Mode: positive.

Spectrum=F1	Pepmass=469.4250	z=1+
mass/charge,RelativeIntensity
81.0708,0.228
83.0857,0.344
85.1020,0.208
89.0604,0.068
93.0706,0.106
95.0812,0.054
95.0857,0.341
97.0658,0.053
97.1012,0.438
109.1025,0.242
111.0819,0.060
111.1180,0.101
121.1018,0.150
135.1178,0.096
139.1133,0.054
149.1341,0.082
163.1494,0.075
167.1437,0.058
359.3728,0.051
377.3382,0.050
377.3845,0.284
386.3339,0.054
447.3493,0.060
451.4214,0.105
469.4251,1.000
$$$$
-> A weak lead: MG 26:1, C29H56O4, [M+H]+. (p = 0.50). tR 367 s.
Assigned peaks: 81.0708 C6H9+; 83.0857 C6H11+; 85.1020 C6H13+; 93.0706 C7H9+; 95.0857 C7H11+; 97.0658 C6H9O+; 97.1012 C7H13+; 121.1018 C9H13+; 135.1178 C10H15+; 167.1437 C11H19O+; 469.4251 C29H57O4+ precursor

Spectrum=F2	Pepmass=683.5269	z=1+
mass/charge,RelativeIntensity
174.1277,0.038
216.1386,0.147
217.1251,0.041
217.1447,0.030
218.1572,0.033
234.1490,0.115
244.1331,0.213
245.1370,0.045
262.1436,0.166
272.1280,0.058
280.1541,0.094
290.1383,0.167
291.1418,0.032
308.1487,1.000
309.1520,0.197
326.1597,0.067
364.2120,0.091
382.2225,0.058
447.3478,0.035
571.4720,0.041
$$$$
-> Best ion formula, uncertain: C38H71N2O8+. (p = 0.58). tR 368 s.
Assigned peaks: 216.1386 C14H18NO+; 234.1490 C14H20NO2+; 244.1331 C15H18NO2+; 262.1436 C15H20NO3+; 272.1280 C16H18NO3+; 280.1541 C15H22NO4+; 290.1383 C16H20NO4+; 308.1487 C16H22NO5+; 326.1597 C16H24NO6+; 364.2120 C20H30NO5+; 382.2225 C20H32NO6+

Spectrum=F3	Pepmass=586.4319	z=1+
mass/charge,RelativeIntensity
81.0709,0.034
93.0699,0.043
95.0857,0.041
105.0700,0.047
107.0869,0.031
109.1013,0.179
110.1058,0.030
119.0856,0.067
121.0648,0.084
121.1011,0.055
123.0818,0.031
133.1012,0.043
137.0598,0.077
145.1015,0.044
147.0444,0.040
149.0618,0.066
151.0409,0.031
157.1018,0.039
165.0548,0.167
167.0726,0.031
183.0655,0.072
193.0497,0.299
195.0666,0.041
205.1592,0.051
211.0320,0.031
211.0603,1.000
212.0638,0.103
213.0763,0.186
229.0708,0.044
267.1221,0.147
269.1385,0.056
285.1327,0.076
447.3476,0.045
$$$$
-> C32H60NO8+; most likely C32H56O8 as [M+NH4]+. No structure assigned. (p = 0.85). tR 369 s.
Assigned peaks: 93.0699 C7H9+; 95.0857 C7H11+; 105.0700 C8H9+; 109.1013 C8H13+; 119.0856 C9H11+; 121.0648 C8H9O+; 121.1011 C9H13+; 133.1012 C10H13+; 137.0598 C8H9O2+; 145.1015 C11H13+; 165.0548 C9H9O3+; 183.0655 C9H11O4+; 193.0497 C10H9O4+; 195.0666 C10H11O4+; 205.1592 C14H21O+; 211.0603 C10H11O5+; 213.0763 C10H13O5+; 229.0708 C10H13O6+; 267.1221 C14H19O5+; 269.1385 C14H21O5+; 285.1327 C14H21O6+

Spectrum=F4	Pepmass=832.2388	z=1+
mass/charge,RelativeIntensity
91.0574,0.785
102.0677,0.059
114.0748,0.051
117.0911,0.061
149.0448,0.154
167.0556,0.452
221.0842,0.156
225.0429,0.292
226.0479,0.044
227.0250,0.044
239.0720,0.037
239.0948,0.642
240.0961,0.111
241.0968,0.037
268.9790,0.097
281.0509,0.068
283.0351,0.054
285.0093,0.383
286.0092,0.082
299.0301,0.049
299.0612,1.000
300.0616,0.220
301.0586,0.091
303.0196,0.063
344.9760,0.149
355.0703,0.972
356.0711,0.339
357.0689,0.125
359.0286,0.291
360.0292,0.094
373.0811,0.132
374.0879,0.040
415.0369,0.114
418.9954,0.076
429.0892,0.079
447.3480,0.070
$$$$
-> Reads as siloxane background ion. (p = 0.95). tR 369 s.

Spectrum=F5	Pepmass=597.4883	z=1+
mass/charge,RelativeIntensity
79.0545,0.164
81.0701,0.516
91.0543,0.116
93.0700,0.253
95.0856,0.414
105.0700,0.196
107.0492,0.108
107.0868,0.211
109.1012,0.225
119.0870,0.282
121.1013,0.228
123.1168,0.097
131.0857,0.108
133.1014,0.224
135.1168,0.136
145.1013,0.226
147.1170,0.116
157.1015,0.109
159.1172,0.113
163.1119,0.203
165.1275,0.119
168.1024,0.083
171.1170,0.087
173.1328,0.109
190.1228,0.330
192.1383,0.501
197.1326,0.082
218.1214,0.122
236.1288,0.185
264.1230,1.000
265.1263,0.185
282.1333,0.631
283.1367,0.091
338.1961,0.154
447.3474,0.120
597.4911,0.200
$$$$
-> Fragments with one fitting formula: 173.1328 C13H17+, 171.1170 C13H15+, 159.1172 C12H15+, 157.1015 C12H13+, 147.1170 C11H15+, 145.1013 C11H13+, 135.1168 C10H15+, 133.1014 C10H13+, 131.0857 C10H11+, 123.1168 C9H15+, 121.1013 C9H13+, 109.1012 C8H13+, 105.0700 C8H9+, 95.0856 C7H11+, 93.0700 C7H9+, 91.0543 C7H7+, 81.0701 C6H9+, 79.0545 C6H7+. tR 370 s.

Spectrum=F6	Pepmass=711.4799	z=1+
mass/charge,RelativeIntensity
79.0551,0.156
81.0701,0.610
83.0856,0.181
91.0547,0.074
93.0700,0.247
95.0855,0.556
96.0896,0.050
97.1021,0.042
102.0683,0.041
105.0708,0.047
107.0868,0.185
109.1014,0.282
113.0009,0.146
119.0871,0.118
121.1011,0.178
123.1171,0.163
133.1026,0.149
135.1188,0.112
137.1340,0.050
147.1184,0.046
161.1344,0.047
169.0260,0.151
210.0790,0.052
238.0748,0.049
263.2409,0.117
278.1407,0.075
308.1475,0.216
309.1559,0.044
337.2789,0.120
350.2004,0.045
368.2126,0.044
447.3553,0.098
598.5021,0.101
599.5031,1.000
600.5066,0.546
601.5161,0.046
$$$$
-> Best ion formula, uncertain: C38H71NaO8P+. What was isolated is the M+2 isotope of that ion. (p = 0.55). tR 371 s.

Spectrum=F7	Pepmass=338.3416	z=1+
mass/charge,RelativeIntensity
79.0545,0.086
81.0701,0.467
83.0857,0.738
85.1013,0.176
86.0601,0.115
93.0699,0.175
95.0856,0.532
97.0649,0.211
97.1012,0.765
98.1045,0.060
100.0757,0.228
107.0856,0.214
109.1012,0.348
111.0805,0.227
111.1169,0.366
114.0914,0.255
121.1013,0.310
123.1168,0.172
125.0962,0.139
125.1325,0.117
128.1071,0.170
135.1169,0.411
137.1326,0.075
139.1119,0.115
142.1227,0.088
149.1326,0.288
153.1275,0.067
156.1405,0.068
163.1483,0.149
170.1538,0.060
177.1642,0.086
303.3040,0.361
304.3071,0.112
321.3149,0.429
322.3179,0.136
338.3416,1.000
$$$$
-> C22H44NO+; most likely C22H43NO as [M+H]+. No structure assigned. (p = 0.98). tR 372 s.
Assigned peaks: 79.0545 C6H7+; 81.0701 C6H9+; 83.0857 C6H11+; 85.1013 C6H13+; 86.0601 C4H8NO+; 93.0699 C7H9+; 95.0856 C7H11+; 97.0649 C6H9O+; 97.1012 C7H13+; 100.0757 C5H10NO+; 107.0856 C8H11+; 109.1012 C8H13+; 111.0805 C7H11O+; 111.1169 C8H15+; 114.0914 C6H12NO+; 121.1013 C9H13+; 123.1168 C9H15+; 125.0962 C8H13O+; 125.1325 C9H17+; 128.1071 C7H14NO+; 135.1169 C10H15+; 137.1326 C10H17+; 139.1119 C9H15O+ (C13H29N lost); 142.1227 C8H16NO+ (C14H28 lost); 149.1326 C11H17+ (C11H27NO lost); 153.1275 C10H17O+ (C12H27N lost); 163.1483 C12H19+ (C10H25NO lost); 170.1538 C10H20NO+ (C12H24 lost); 177.1642 C13H21+ (C9H23NO lost); 303.3040 C22H39+ (H2O + NH3 lost); 321.3149 C22H41O+ (NH3 lost); 338.3416 C22H44NO+ precursor

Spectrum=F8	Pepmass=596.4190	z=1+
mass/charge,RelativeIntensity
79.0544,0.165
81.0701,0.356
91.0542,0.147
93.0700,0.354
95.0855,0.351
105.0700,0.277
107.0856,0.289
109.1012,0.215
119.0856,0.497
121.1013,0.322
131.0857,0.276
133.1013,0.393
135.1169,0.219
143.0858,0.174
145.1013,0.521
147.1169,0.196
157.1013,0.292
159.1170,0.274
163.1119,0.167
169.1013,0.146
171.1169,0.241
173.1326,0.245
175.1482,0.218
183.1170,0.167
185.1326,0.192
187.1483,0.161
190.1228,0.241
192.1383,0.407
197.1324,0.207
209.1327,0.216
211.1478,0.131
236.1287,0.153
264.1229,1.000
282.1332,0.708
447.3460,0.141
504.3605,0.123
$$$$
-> Fragments with one fitting formula: 173.1326 C13H17+, 171.1169 C13H15+, 169.1013 C13H13+, 159.1170 C12H15+, 157.1013 C12H13+, 147.1169 C11H15+, 145.1013 C11H13+, 143.0858 C11H11+, 135.1169 C10H15+, 133.1013 C10H13+, 131.0857 C10H11+, 121.1013 C9H13+, 119.0856 C9H11+, 109.1012 C8H13+, 107.0856 C8H11+, 105.0700 C8H9+, 95.0855 C7H11+, 93.0700 C7H9+, 91.0542 C7H7+, 81.0701 C6H9+, 79.0544 C6H7+. Tentative formulas, best first: C33H58NO8+ (score 0.19, explains 100%). tR 372 s.

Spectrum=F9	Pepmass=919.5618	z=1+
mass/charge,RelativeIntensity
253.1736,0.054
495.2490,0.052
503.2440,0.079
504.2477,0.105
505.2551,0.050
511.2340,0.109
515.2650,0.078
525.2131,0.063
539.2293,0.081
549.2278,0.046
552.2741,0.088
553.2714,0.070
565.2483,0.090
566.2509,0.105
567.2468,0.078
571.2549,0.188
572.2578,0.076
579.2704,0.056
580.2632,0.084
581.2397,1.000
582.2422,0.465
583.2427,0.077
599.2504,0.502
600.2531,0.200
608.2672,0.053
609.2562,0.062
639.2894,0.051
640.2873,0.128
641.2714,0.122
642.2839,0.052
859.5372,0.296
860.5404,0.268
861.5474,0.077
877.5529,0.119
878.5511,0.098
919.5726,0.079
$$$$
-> Best ion formula, uncertain: C55H75N4O8+. A better scan would help confirm this. (p = 0.68). tR 373 s.
Assigned peaks: 495.2490 C28H35N2O6+; 504.2477 C29H34N3O5+; 525.2131 C30H29N4O5+; 539.2293 C31H31N4O5+; 549.2278 C35H33O6+; 565.2483 C33H33N4O5+; 571.2549 C32H35N4O6+; 579.2704 C32H39N2O8+; 580.2632 C31H38N3O8+; 581.2397 C33H33N4O6+; 599.2504 C33H35N4O7+; 608.2672 C37H38NO7+; 609.2562 C36H37N2O7+; 640.2873 C38H42NO8+; 641.2714 C36H39N3O8+•; 642.2839 C36H40N3O8+; 859.5372 C53H71N4O6+ (C2H4O2 lost); 860.5404 C53H72N4O6+•; 877.5529 C53H73N4O7+ (C2H2O lost)

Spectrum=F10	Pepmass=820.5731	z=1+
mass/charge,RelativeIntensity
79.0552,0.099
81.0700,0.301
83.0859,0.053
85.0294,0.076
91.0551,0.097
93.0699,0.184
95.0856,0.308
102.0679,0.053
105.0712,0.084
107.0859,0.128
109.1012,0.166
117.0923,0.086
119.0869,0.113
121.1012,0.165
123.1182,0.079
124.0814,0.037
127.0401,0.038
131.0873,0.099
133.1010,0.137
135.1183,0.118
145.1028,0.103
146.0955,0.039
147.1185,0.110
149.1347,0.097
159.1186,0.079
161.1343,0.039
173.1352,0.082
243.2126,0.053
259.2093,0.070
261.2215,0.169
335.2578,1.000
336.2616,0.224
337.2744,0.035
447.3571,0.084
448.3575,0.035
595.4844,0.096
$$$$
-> Fragments with one fitting formula: 133.1010 C10H13+, 121.1012 C9H13+, 109.1012 C8H13+, 107.0859 C8H11+, 95.0856 C7H11+, 93.0699 C7H9+, 91.0551 C7H7+, 85.0294 C4H5O2+, 83.0859 C6H11+, 81.0700 C6H9+, 79.0552 C6H7+. tR 376 s.

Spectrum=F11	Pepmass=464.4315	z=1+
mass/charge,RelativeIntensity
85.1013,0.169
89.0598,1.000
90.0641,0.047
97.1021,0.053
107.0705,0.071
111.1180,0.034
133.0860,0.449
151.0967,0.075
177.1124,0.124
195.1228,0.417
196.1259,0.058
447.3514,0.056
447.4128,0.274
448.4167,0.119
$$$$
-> Tentatively 2-[2-[2-(2-octadecoxyethoxy)ethoxy]ethoxy]ethanol, CCCCCCCCCCCCCCCCCCOCCOCCOCCOCCO or a related isomer (C26H54O5, [M+NH4]+). Likely class: Organooxygen compounds. (p = 0.69). tR 377 s.
Chance of each structure for C26H54O5 [M+NH4]+: 2-[2-[2-(2-octadecoxyethoxy)ethoxy]ethoxy]ethanol, CCCCCCCCCCCCCCCCCCOCCOCCOCCOCCO 0.69; not listed 0.31
Assigned peaks: 85.1013 C6H13+; 97.1021 C7H13+; 107.0705 C4H11O3+; 151.0967 C6H15O4+; 195.1228 C8H19O5+

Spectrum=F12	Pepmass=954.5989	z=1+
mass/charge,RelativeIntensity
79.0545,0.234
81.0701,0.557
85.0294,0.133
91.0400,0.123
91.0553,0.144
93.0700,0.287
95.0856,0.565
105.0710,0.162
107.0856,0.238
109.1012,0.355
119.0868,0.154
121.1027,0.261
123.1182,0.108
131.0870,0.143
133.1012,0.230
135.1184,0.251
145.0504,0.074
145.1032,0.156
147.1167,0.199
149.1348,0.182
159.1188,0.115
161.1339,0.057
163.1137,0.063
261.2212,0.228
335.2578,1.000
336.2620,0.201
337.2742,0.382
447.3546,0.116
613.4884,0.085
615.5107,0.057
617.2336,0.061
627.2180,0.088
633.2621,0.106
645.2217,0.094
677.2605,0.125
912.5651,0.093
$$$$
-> Fragments with one fitting formula: 147.1167 C11H15+, 133.1012 C10H13+, 109.1012 C8H13+, 107.0856 C8H11+, 95.0856 C7H11+, 93.0700 C7H9+, 91.0553 C7H7+, 91.0400 C3H7O3+, 85.0294 C4H5O2+, 81.0701 C6H9+, 79.0545 C6H7+. tR 377 s.

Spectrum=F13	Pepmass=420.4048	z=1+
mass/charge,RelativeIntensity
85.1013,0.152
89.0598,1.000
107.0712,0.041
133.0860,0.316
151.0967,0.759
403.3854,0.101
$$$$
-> Tentatively 2-[2-(2-octadecoxyethoxy)ethoxy]ethanol, CCCCCCCCCCCCCCCCCCOCCOCCOCCO or a related isomer (C24H50O4, [M+NH4]+). Likely class: Organooxygen compounds. (p = 0.66). tR 378 s.
Chance of each structure for C24H50O4 [M+NH4]+: 2-[2-(2-octadecoxyethoxy)ethoxy]ethanol, CCCCCCCCCCCCCCCCCCOCCOCCOCCO 0.66; CC(C)CCCCCCCCCCCCCCCOCCOCCOCCO (in silico) 0.03; not listed 0.31
Assigned peaks: 85.1013 C6H13+; 107.0712 C4H11O3+; 151.0967 C6H15O4+

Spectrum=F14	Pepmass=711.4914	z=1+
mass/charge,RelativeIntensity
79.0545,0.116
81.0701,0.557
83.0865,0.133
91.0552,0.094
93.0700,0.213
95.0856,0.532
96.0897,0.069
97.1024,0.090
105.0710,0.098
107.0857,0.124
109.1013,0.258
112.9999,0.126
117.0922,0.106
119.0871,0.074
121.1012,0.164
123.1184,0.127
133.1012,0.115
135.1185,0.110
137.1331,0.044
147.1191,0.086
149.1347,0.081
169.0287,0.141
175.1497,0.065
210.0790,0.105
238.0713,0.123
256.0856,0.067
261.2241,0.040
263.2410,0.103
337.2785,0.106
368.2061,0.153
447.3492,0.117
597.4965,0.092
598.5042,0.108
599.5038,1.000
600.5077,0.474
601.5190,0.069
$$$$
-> Tentatively CCCCCC=CCC=CCCCCCCCC(=O)OCC(COP(=O)(O)OC)OC(=O)CCCCCCCC=CCC=CCCCCC or a related isomer (C40H71O8P, [M+H]+). (p = 0.55). tR 378 s.
Chance of each structure for C40H71O8P [M+H]+: CCCCCC=CCC=CCCCCCCCC(=O)OCC(COP(=O)(O)OC)OC(=O)CCCCCCCC=CCC=CCCCCC 0.55; not listed 0.45
Assigned peaks: 79.0545 C6H7+; 81.0701 C6H9+; 83.0865 C6H11+; 91.0552 C7H7+; 93.0700 C7H9+; 95.0856 C7H11+; 105.0710 C8H9+; 107.0857 C8H11+; 109.1013 C8H13+; 112.9999 CH6O4P+; 117.0922 C6H13O2+; 121.1012 C9H13+; 133.1012 C10H13+; 137.1331 C10H17+; 447.3492 C28H47O4+; 599.5038 C39H67O4+ (CH5O4P lost); 601.5190 C39H69O4+ (CH3O4P lost)

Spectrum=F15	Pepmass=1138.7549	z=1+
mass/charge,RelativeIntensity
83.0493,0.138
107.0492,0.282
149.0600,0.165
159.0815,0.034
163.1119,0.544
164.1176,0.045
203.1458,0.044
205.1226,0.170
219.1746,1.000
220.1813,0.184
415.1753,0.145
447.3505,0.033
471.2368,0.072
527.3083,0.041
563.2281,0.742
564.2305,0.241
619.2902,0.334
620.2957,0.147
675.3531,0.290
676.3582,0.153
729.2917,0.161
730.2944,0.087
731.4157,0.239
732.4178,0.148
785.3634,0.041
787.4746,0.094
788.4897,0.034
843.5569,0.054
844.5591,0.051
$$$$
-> Best ion formula, uncertain: C69H104NO12+. (p = 0.55). tR 379 s.
Chance of each structure for C69H100O12 [M+NH4]+: CC(C)(C)c1cc(CCC(=O)OC(OC(=O)CCc2cc(C(C)(C)C)c(O)c(C(C)(C)C)c2)(OC(=O)CCc2cc(C(C)(C)C)c(O)c(C(C)(C)C)c2)OC(=O)CCc2cc(C(C)(C)C)c(O)c(C(C)(C)C)c2)cc(C(C)(C)C)c1O 0.11; CC(C)(C)c1cc(CCC(=O)OCC(COC(=O)CCc2cc(C(C)(C)C)c(O)c(C(C)(C)C)c2)(COC(=O)CCc2cc(C(C)(C)C)c(O)c(C(C)(C)C)c2)COC(=O)CCc2cc(C(C)(C)C)c(O)c(C(C)(C)C)c2)ccc1O 0.09; not listed 0.80
Assigned peaks: 83.0493 C5H7O+; 107.0492 C7H7O+; 149.0600 C9H9O2+; 163.1119 C11H15O+; 205.1226 C13H17O2+; 219.1746 C15H23O+; 220.1813 C15H24O+•; 415.1753 C23H27O7+; 471.2368 C27H35O7+; 675.3531 C40H51O9+; 676.3582 C40H52O9+•; 729.2917 C41H45O12+; 731.4157 C44H59O9+; 787.4746 C48H67O9+; 844.5591 C48H78NO11+

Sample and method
Organism: Zea mays
Acquired on: Q-Exactive
Preparation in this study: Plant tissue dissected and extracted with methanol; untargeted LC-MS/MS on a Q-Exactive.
Material: corn plant tissue
Extract: methanol
Treatment: untreated control
Dataset: Corn-Bacillus Interaction V
Keywords: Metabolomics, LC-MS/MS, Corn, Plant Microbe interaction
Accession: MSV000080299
